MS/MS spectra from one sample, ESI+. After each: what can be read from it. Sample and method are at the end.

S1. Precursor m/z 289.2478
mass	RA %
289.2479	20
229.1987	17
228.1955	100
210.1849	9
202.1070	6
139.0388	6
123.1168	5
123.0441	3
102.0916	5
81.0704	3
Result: Ranked ion formulas (unconfirmed): C15H33N2O3+, score 0.25. Retention 2.3 min.

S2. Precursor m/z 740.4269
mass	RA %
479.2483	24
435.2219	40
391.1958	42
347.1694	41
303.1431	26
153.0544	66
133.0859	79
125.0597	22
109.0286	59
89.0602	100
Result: Small ions: 153.0544 C8H9O3+, 133.0859 C6H13O3+, 125.0597 C7H9O2+, 109.0286 C6H5O2+, 89.0602 C4H9O2+. Commonly read as 133.0859 (polyethylene glycol unit), 89.0602 (polyethylene glycol unit), though other structures fit. Retention 2.4 min.

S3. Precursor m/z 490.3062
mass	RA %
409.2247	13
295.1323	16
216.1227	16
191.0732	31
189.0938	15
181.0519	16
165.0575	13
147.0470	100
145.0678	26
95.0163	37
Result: No annotation. Retention 2.4 min.

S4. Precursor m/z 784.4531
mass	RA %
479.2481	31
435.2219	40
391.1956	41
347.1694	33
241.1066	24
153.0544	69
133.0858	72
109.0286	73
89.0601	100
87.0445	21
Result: Small ions: 153.0544 C8H9O3+, 133.0858 C6H13O3+, 109.0286 C6H5O2+, 89.0601 C4H9O2+, 87.0445 C4H7O2+. Commonly read as 133.0858 (polyethylene glycol unit), 89.0601 (polyethylene glycol unit), though other structures fit. Retention 2.5 min.

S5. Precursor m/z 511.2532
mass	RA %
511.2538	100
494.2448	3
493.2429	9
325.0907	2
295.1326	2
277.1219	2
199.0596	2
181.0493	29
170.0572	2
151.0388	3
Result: Mass differences fit H2O to 493.2429. Ranked ion formulas (unconfirmed): C27H35N4O6+, score 0.12. Retention 2.5 min.

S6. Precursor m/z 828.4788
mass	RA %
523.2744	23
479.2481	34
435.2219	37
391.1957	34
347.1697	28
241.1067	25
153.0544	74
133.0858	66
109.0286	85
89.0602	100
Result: Small ions: 153.0544 C8H9O3+, 133.0858 C6H13O3+, 109.0286 C6H5O2+, 89.0602 C4H9O2+. Commonly read as 133.0858 (polyethylene glycol unit), 89.0602 (polyethylene glycol unit), though other structures fit. Retention 2.5 min.

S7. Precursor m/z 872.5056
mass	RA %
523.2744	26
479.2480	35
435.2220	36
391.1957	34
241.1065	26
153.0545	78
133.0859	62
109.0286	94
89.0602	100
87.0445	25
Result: Small ions: 153.0545 C8H9O3+, 133.0859 C6H13O3+, 109.0286 C6H5O2+, 89.0602 C4H9O2+, 87.0445 C4H7O2+. Commonly read as 133.0859 (polyethylene glycol unit), 89.0602 (polyethylene glycol unit), though other structures fit. Retention 2.6 min.

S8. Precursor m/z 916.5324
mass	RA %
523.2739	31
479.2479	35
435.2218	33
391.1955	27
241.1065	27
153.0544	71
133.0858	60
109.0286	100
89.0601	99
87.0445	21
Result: Small ions: 153.0544 C8H9O3+, 133.0858 C6H13O3+, 109.0286 C6H5O2+, 89.0601 C4H9O2+, 87.0445 C4H7O2+. Commonly read as 133.0858 (polyethylene glycol unit), 89.0601 (polyethylene glycol unit), though other structures fit. Retention 2.6 min.

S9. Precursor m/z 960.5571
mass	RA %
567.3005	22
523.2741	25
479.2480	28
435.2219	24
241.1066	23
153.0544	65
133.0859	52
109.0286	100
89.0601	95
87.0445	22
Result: Small ions: 153.0544 C8H9O3+, 133.0859 C6H13O3+, 109.0286 C6H5O2+, 89.0601 C4H9O2+, 87.0445 C4H7O2+. Commonly read as 133.0859 (polyethylene glycol unit), 89.0601 (polyethylene glycol unit), though other structures fit. Retention 2.7 min.

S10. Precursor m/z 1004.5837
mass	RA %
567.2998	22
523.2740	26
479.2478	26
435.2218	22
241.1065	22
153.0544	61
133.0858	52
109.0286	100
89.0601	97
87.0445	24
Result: Small ions: 153.0544 C8H9O3+, 133.0858 C6H13O3+, 109.0286 C6H5O2+, 89.0601 C4H9O2+, 87.0445 C4H7O2+. Commonly read as 133.0858 (polyethylene glycol unit), 89.0601 (polyethylene glycol unit), though other structures fit. Retention 2.7 min.

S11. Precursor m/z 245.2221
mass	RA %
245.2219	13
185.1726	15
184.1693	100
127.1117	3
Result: Tentatively N,N-dimethyl-3-(octanoylamino)propan-1-amine oxide, CCCCCCCC(=O)NCCC[N+](C)(C)[O-] (C13H28N2O2, [M+H]+). (p = 0.51). Retention 3.0 min.
Annotated peaks: 245.2219: precursor | 184.1693: C11H22NO+ (loss of C2H7NO)
Candidates for C13H28N2O2 [M+H]+, with the chance of each: N,N-dimethyl-3-(octanoylamino)propan-1-amine oxide, CCCCCCCC(=O)NCCC[N+](C)(C)[O-]: 0.51 | other: 0.49

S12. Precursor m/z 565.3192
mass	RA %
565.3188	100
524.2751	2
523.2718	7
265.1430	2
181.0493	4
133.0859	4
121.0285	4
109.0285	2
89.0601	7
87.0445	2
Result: Mass differences fit C3H6 to 523.2718. Small ions: 133.0859 C6H13O3+, 109.0285 C6H5O2+, 89.0601 C4H9O2+, 87.0445 C4H7O2+. Commonly read as 133.0859 (polyethylene glycol unit), 89.0601 (polyethylene glycol unit), though other structures fit. Ranked ion formulas (unconfirmed): C31H49O7S+, score 0.14. Retention 3.0 min.

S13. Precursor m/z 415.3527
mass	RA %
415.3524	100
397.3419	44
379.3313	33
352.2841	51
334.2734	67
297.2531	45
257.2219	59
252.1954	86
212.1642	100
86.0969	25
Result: Tentative composition C23H47N2O4+. (p = 0.63). Retention 3.0 min.
Annotated peaks: 415.3524: precursor | 397.3419: C23H45N2O3+ (loss of H2O) | 379.3313: C23H43N2O2+ (loss of 2 H2O) | 352.2841: C21H38NO3+ (loss of C2H9NO) | 334.2734: C21H36NO2+ (loss of C2H11NO2) | 297.2531: C17H33N2O2+ (loss of C6H14O2) | 257.2219: C14H29N2O2+ (loss of C9H18O2) | 212.1642: C12H22NO2+ | 86.0969: C5H12N+

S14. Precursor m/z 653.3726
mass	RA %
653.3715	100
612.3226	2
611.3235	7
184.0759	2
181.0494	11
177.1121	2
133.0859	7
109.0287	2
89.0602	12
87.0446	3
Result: Small ions: 133.0859 C6H13O3+, 109.0287 C6H5O2+, 89.0602 C4H9O2+, 87.0446 C4H7O2+. Commonly read as 133.0859 (polyethylene glycol unit), 89.0602 (polyethylene glycol unit), though other structures fit. Retention 3.1 min.

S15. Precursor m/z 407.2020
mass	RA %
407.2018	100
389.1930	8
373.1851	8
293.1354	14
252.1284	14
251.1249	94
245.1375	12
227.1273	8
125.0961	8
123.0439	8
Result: Likely formula C20H32O7 ([M+Na]+, ion C20H32NaO7+). (p = 0.80). Retention 3.3 min.
Annotated peaks: 407.2018: precursor | 389.1930: C20H30NaO6+ (loss of H2O) | 293.1354: C14H22NaO5+ (loss of C6H10O2) | 251.1249: C12H20NaO4+ (loss of C8H12O3) | 245.1375: C12H21O5+ (loss of C8H11NaO2) | 227.1273: C12H19O4+ (loss of C8H13NaO3) | 125.0961: C8H13O+ | 123.0439: C7H7O2+

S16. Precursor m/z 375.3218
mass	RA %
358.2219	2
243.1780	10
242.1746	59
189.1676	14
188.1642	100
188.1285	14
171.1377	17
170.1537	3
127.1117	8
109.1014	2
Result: Tentative composition C20H43N2O4+. This ion alone may not settle the call. (p = 0.68). Retention 3.3 min.
Annotated peaks: 188.1642: C10H22NO2+ (loss of C10H21NO2) | 188.1285: C9H18NO3+ (loss of C11H25NO) | 171.1377: C10H19O2+ | 127.1117: C8H15O+

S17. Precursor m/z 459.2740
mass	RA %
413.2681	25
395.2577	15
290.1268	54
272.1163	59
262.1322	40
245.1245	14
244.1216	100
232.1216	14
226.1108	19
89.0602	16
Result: Tentative composition C27H39O6+. The call may need more than this one scan. Much of the strong signal is not assigned to this ion. Retention 3.3 min.

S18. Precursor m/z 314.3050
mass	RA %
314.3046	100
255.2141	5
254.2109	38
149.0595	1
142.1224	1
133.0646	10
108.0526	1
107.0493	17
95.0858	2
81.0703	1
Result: Tentative composition C19H40NO2+. Retention 3.4 min.

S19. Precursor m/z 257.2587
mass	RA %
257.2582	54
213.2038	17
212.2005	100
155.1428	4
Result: [M+H]+ of C15H32N2O, probably N-[3-(dimethylamino)propyl]decanamide, CCCCCCCCCC(=O)NCCCN(C)C. Likely class: Fatty Acyls. (p = 0.79). Retention 3.7 min.
Annotated peaks: 257.2582: precursor | 212.2005: C13H26NO+ (loss of C2H7N)
Candidates for C15H32N2O [M+H]+, with the chance of each: N-[3-(dimethylamino)propyl]decanamide, CCCCCCCCCC(=O)NCCCN(C)C: 0.79 | other: 0.21

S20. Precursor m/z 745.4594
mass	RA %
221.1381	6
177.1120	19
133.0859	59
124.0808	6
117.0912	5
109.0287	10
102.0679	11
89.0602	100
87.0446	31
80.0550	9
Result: Small ions: 133.0859 C6H13O3+, 117.0912 C6H13O2+, 109.0287 C6H5O2+, 89.0602 C4H9O2+, 87.0446 C4H7O2+. Commonly read as 133.0859 (polyethylene glycol unit), 89.0602 (polyethylene glycol unit), though other structures fit. Retention 3.9 min.

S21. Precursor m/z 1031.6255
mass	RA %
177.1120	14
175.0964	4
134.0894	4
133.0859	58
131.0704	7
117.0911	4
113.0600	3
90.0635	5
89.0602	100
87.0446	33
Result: Small ions: 133.0859 C6H13O3+, 131.0704 C6H11O3+, 89.0602 C4H9O2+, 87.0446 C4H7O2+. Commonly read as 133.0859 (polyethylene glycol unit), 89.0602 (polyethylene glycol unit), though other structures fit. Retention 3.9 min.

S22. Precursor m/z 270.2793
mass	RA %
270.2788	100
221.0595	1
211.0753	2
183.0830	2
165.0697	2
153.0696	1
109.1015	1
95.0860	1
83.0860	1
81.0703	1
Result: Tentative composition C17H36NO+. Retention 3.9 min.

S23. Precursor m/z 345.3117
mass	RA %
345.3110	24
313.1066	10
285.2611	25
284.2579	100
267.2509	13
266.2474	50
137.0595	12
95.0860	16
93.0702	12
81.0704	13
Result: Small ions: 95.0860 C7H11+, 93.0702 C7H9+, 81.0704 C6H9+. Ranked ion formulas (unconfirmed): C19H41N2O3+, score 0.08. Retention 4.0 min.

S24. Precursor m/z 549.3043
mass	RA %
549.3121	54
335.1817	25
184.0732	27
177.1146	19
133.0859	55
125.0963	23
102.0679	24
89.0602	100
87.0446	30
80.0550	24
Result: Small ions: 133.0859 C6H13O3+, 125.0963 C8H13O+, 89.0602 C4H9O2+, 87.0446 C4H7O2+. Commonly read as 133.0859 (polyethylene glycol unit), 89.0602 (polyethylene glycol unit), though other structures fit. Retention 4.0 min.

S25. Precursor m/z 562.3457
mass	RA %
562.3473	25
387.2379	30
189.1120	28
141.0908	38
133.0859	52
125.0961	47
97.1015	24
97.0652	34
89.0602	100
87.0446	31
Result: Small ions: 141.0908 C8H13O2+, 133.0859 C6H13O3+, 125.0961 C8H13O+, 97.1015 C7H13+, 97.0652 C6H9O+, 89.0602 C4H9O2+, 87.0446 C4H7O2+. Commonly read as 133.0859 (polyethylene glycol unit), 89.0602 (polyethylene glycol unit), though other structures fit. Retention 4.0 min.

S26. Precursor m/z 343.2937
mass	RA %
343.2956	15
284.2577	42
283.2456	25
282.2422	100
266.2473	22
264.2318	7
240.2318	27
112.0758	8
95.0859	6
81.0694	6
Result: Ranked ion formulas (unconfirmed): C19H39N2O3+, score 0.79. Top candidate: [M+H]+ of C19H38N2O3. Under C19H39N2O3+: fragments: 284.2577 C17H34NO2+, 282.2422 C17H32NO2+, 266.2473 C17H32NO+, 264.2318 C17H30NO+, 240.2318 C15H30NO+, 112.0758 C6H10NO+, 95.0859 C7H11+, 81.0694 C6H9+. Retention 4.1 min.

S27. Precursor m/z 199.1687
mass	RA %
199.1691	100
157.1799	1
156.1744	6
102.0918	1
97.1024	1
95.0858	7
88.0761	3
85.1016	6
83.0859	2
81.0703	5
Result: Likely formula C12H22O2 ([M+H]+, ion C12H23O2+). (p = 0.87). Retention 4.2 min.
Annotated peaks: 199.1691: precursor | 95.0858: C7H11+ (loss of C5H12O2) | 85.1016: C6H13+ (loss of C6H10O2) | 83.0859: C6H11+ (loss of C6H12O2) | 81.0703: C6H9+ (loss of C6H14O2)
Candidates for C12H22O2 [M+H]+, with the chance of each: 3-Oxododecanal, CCCCCCCCCC(=O)CC=O: 0.13 | 3-Heptyldihydro-5-methyl-2(3H)-furanone, CCCCCCCC1CC(C)OC1=O: 0.05 | other: 0.82

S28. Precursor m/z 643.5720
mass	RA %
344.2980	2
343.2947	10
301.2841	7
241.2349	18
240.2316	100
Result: Ranked ion formulas (unconfirmed): C36H75N4O5+, score 0.09. Retention 4.3 min.

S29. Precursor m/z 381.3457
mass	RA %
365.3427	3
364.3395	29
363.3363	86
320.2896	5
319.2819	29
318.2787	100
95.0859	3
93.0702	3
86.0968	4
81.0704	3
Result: Mass differences fit H2O to 363.3363. Ranked ion formulas (unconfirmed): C23H45N2O2+, score 0.82. Under C23H45N2O2+: peaks explained: 363.3363 C23H43N2O+, 318.2787 C21H36NO+. Retention 4.3 min.

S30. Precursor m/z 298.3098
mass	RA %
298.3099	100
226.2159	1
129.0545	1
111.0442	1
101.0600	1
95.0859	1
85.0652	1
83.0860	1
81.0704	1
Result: Tentative composition C19H40NO+. (p = 0.86). Retention 4.3 min.
Annotated peaks: 298.3099: precursor | 226.2159: C14H28NO+ (loss of C5H12) | 95.0859: C7H11+ | 85.0652: C5H9O+ | 83.0860: C6H11+ | 81.0704: C6H9+

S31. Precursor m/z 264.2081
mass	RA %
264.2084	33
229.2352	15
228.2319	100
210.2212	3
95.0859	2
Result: Tentative composition C14H31ClNO+. (p = 0.57). Retention 4.4 min.
Annotated peaks: 264.2084: precursor | 228.2319: C14H30NO+ (loss of HCl)

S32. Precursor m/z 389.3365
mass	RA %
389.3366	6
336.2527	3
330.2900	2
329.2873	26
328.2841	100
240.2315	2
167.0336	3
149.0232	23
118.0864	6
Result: Ranked ion formulas (unconfirmed): C21H45N2O4+, score 0.84. Under C21H45N2O4+: fragment formulas: 328.2841 C19H38NO3+, 118.0864 C5H12NO2+. Retention 4.5 min.

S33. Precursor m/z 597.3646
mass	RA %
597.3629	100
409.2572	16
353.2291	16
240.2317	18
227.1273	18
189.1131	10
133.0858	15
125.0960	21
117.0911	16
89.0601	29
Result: Small ions: 133.0858 C6H13O3+, 125.0960 C8H13O+, 117.0911 C6H13O2+, 89.0601 C4H9O2+. Commonly read as 133.0858 (polyethylene glycol unit), 89.0601 (polyethylene glycol unit), though other structures fit. Retention 4.5 min.

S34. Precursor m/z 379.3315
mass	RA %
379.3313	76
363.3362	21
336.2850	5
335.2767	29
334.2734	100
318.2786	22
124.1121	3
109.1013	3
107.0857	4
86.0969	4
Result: Mass differences fit C2H7N to 334.2734. Ranked ion formulas (unconfirmed): C23H43N2O2+, score 0.63. Top candidate: [M+H]+ of C23H42N2O2. Under C23H43N2O2+: fragment formulas: 334.2734 C21H36NO2+, 318.2786 C21H36NO+, 86.0969 C5H12N+. Retention 4.5 min.

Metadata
Source given for the study: environmental samples
MS platform: Q Exactive
Sample metadata: material: surface swab; setting: roommates apartment; extract: 50% ethanol swab
Data set: MS Human Habitat Group 4
Repository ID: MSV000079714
